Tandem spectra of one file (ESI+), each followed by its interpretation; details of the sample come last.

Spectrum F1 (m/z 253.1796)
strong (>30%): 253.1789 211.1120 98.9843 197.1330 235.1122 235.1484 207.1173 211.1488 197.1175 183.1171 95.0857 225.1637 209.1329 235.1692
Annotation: Best ion formula, uncertain: C15H25O3+. Eluted at 18.1 min.

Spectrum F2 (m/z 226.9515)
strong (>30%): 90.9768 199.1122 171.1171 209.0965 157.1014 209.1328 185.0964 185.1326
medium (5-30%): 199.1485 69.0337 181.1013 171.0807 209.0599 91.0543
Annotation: Reads as salt cluster ion (C3H3O6Na4+). This scan alone may not settle the call. Eluted at 18.1 min.

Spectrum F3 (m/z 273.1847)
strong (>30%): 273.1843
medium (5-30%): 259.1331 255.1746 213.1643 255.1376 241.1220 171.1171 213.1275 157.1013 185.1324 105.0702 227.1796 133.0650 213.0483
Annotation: Best ion formula, uncertain: C18H25O2+. Eluted at 18.1 min.
Fragment ions: 105.0702 C8H9+ | 133.0650 C9H9O+ | 157.1013 C12H13+ | 171.1171 C13H15+ | 185.1324 C14H17+ loss of C4H8O2 | 213.1275 C15H17O+ loss of C3H8O | 213.1643 C16H21+ loss of C2H4O2 | 227.1796 C17H23+ loss of CH2O2 | 255.1746 C18H23O+ loss of H2O | 273.1843 precursor

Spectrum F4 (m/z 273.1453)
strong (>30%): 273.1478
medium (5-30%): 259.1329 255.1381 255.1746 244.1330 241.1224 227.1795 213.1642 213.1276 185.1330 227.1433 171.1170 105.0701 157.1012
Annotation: Best ion formula, uncertain: C15H22NaO3+. Another ion of the same compound would help confirm this. Eluted at 18.1 min.
Fragment ions: 105.0701 C8H9+ | 157.1012 C12H13+ | 171.1170 C13H15+ | 185.1330 C14H17+ loss of CH5NaO3 | 213.1276 C15H17O+ loss of H5NaO2 | 273.1478 precursor

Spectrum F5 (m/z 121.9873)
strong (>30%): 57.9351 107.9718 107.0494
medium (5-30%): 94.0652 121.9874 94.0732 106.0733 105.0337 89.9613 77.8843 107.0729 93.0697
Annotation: Likely inorganic or metal-containing ion. This scan alone may not settle the call. Eluted at 18.1 min.

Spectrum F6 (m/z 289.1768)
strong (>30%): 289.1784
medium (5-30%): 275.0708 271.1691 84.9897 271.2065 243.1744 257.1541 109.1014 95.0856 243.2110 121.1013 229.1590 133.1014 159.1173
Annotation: Best ion formula, uncertain: C16H26NaO3+. Possibly formed in the source. Eluted at 18.2 min.
Fragment ions: 84.9897 CH2NaO3+ | 95.0856 C7H11+ | 109.1014 C8H13+ | 121.1013 C9H13+ | 133.1014 C10H13+ | 159.1173 C12H15+ | 229.1590 C16H21O+ loss of H5NaO2 | 289.1784 precursor

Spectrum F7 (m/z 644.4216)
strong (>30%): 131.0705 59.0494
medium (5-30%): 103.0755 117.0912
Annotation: Likely formula C30H58O13 ([M+NH4]+, ion C30H62NO13+). Eluted at 18.2 min.
Fragment ions: 59.0494 C3H7O+ | 103.0755 C5H11O2+ | 117.0912 C6H13O2+ | 131.0705 C6H11O3+

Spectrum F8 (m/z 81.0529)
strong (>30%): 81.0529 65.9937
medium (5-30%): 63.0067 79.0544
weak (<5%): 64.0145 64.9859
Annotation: Best ion formula, uncertain: C5H6N+. What was isolated is the M+1 isotope of that ion. Eluted at 18.2 min.

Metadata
MS platform: Q Exactive HF
Extract: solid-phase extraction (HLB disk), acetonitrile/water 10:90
Material: river surface water
Method: LC-HRMS Q Exactive HF, positive mode
Setting: river, Luxembourg monitoring
Study: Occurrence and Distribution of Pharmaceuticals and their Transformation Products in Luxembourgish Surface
